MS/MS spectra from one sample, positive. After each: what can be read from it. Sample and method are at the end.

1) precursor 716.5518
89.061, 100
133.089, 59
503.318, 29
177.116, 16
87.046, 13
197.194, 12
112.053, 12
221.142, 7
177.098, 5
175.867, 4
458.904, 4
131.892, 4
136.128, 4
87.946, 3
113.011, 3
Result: Ion formula probably C36H78NO12+. The call may need more than this one scan. Much of the strong signal is not assigned to this ion. RT = 9.9 min

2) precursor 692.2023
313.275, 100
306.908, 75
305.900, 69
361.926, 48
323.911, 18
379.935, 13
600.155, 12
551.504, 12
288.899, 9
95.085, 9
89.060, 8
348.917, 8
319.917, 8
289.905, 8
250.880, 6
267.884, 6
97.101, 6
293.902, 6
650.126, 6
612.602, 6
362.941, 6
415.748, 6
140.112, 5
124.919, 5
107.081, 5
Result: Small ions: 107.081 C3H11N2O2+, 97.101 C7H13+, 95.085 C7H11+, 89.060 C4H9O2+. No confident formula. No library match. RT = 9.9 min

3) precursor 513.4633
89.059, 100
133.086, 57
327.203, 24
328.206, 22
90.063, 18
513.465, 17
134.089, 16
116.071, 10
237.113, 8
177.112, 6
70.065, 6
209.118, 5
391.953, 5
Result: Small ions: 133.086 C6H13O3+, 116.071 C5H10NO2+, 89.059 C4H9O2+, 70.065 C4H8N+. No confident formula. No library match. RT = 10.3 min

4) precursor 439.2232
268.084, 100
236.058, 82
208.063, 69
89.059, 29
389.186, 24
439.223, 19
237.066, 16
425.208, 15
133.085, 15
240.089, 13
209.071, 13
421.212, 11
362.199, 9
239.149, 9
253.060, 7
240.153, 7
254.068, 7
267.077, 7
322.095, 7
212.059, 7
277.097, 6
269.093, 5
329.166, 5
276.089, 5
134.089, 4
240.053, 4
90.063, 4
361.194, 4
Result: [M+H]+ of C25H30N2O5; a weak lead is CCC(C)CCCC(C(=O)OC)C(O)c1cccc2nc3c(C(=O)OC)cccc3nc12 or something close to it. Likely class: Diazanaphthalenes. (p = 0.51). RT = 10.3 min.
Peaks: m/z 439.223 precursor; m/z 425.208 C24H29N2O5+ (CH2 lost); m/z 421.212 C25H29N2O4+ (H2O lost); m/z 389.186 C24H25N2O3+ (CH6O2 lost); m/z 329.166 C22H21N2O+ (C3H10O4 lost); m/z 277.097 C17H13N2O2+ (C8H18O3 lost); m/z 268.084 C15H12N2O3+•; m/z 267.077 C15H11N2O3+ (C10H20O2 lost); m/z 253.060 C14H9N2O3+ (C11H22O2 lost); m/z 240.089 C14H12N2O2+•; m/z 237.066 C14H9N2O2+; m/z 236.058 C14H8N2O2+•; m/z 209.071 C13H9N2O+; m/z 208.063 C13H8N2O+•
Candidates for C25H30N2O5 [M+H]+, with the chance of each: streptophenazine M, COC(=O)c1cccc2nc3c(C(O)C(CCCCC(C)C)C(=O)OC)cccc3nc12: 8%; CCC(C)CCCC(C(=O)OC)C(O)c1cccc2nc3c(C(=O)OC)cccc3nc12: 6%; something else: 86%

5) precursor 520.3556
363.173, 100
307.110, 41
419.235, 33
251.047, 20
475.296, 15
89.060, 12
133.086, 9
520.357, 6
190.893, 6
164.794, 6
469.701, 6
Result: [M+NH4]+ of C30H47O4P; best candidate, uncertain: bis(2,4-ditert-butylphenyl) ethyl phosphate, CCOP(=O)(Oc1ccc(C(C)(C)C)cc1C(C)(C)C)Oc1ccc(C(C)(C)C)cc1C(C)(C)C. (p = 0.63). RT = 10.4 min.
Peaks: m/z 520.357 precursor; m/z 475.296 C28H44O4P+ (C2H7N lost); m/z 419.235 C24H36O4P+ (C6H15N lost); m/z 363.173 C20H28O4P+ (C10H23N lost); m/z 307.110 C16H20O4P+; m/z 251.047 C12H12O4P+
Candidates for C30H47O4P [M+NH4]+, with the chance of each: bis(2,4-ditert-butylphenyl) ethyl phosphate, CCOP(=O)(Oc1ccc(C(C)(C)C)cc1C(C)(C)C)Oc1ccc(C(C)(C)C)cc1C(C)(C)C: 63%; something else: 37%

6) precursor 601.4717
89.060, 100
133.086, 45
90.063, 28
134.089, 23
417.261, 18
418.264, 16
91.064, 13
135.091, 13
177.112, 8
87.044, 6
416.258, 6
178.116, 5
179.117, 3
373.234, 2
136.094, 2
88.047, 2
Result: Likely Polidocanol, CCCCCCCCCCCCOCCOCCOCCOCCOCCOCCOCCOCCOCCO or a close isomer (C30H62O10, [M+NH4]+). Likely class: Organooxygen compounds. What was isolated is the M+1 isotope of that ion. (p = 0.78). RT = 10.8 min

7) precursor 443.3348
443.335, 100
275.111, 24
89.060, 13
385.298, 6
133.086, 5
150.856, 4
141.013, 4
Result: Ion formula C23H48NaO6+; adduct and structure open. Another ion of the same compound would help confirm this. RT = 10.9 min

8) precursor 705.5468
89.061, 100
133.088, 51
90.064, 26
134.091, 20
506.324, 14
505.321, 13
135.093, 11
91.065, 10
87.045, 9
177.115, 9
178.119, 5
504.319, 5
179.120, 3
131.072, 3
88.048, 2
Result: Ion formula probably C34H77N2O12+. Another ion of the same compound would help confirm this. RT = 11.0 min

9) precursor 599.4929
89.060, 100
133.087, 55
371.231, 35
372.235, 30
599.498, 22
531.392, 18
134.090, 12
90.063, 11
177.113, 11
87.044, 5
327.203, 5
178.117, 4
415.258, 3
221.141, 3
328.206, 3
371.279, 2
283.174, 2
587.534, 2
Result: C31H68NO9+; most likely C31H64O9 as [M+NH4]+. No structure assigned. What was isolated is the M+1 isotope of that ion. (p = 0.85). RT = 11.1 min

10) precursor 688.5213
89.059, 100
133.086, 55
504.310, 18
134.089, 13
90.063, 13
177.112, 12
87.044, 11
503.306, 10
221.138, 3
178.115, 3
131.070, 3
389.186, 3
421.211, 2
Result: C34H74NO12+; most likely C34H70O12 as [M+NH4]+. No structure assigned. Likely class: Organooxygen compounds. (p = 0.87). RT = 11.2 min.
Peaks: m/z 503.306 C22H47O12+ (C12H27N lost); m/z 177.112 C8H17O4+; m/z 133.086 C6H13O3+; m/z 89.059 C4H9O2+; m/z 87.044 C4H7O2+
Candidates for C34H70O12 [M+NH4]+, with the chance of each: CCCCCCCCCCCCOCCOCCOCCOCCOCCOCCOCCOCCOCCOCCOCCO: 36%; CCCCCCCCCCC(C)OCCOCCOCCOCCOCCOCCOCCOCCOCCOCCOCCO (in silico): 4%; something else: 60%

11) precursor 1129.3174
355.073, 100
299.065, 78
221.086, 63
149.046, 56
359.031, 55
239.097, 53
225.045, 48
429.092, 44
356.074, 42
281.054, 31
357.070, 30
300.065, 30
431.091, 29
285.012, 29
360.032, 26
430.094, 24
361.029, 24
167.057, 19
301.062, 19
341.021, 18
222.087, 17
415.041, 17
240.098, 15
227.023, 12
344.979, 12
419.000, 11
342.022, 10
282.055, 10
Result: Small ions: 167.057 C6H7N4O2+, 149.046 C6H5N4O+. No confident formula. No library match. RT = 11.4 min

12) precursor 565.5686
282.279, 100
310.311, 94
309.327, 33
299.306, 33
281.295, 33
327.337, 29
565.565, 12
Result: [M+H]+ of C36H72N2O2; a weak lead is N-[2-(hexadecanoylamino)ethyl]octadecanamide, CCCCCCCCCCCCCCCCCC(=O)NCCNC(=O)CCCCCCCCCCCCCCC or something close to it. Likely class: Fatty Acyls. (p = 0.65). RT = 11.5 min.
Peaks: m/z 565.565 precursor; m/z 327.337 C20H43N2O+; m/z 310.311 C20H40NO+; m/z 309.327 C20H41N2+; m/z 299.306 C18H39N2O+; m/z 282.279 C18H36NO+; m/z 281.295 C18H37N2+
Candidates for C36H72N2O2 [M+H]+, with the chance of each: N-[2-(hexadecanoylamino)ethyl]octadecanamide, CCCCCCCCCCCCCCCCCC(=O)NCCNC(=O)CCCCCCCCCCCCCCC: 65%; something else: 35%

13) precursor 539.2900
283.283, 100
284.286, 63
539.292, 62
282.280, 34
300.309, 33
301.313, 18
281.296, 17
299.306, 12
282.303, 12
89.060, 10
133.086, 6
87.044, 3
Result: Small ions: 133.086 C6H13O3+, 89.060 C4H9O2+. No confident formula. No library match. RT = 11.7 min

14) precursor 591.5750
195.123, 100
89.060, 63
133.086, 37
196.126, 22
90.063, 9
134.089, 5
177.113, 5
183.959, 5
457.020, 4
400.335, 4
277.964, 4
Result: Small ions: 133.086 C6H13O3+, 89.060 C4H9O2+. No confident formula. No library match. RT = 11.7 min

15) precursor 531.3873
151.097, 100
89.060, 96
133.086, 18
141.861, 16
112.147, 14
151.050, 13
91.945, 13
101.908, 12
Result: C27H56NaO8+; most likely C27H56O8 as [M+Na]+. No structure assigned. Likely class: Organooxygen compounds. Another ion of the same compound would help confirm this. (p = 0.90). RT = 11.8 min.
Peaks: m/z 151.097 C6H15O4+

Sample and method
Source: Amycolatopsis japonicum
Mass spectrometer: Orbitrap ID-X
Preparation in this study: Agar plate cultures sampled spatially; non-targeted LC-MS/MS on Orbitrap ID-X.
Setting: agar plate
Data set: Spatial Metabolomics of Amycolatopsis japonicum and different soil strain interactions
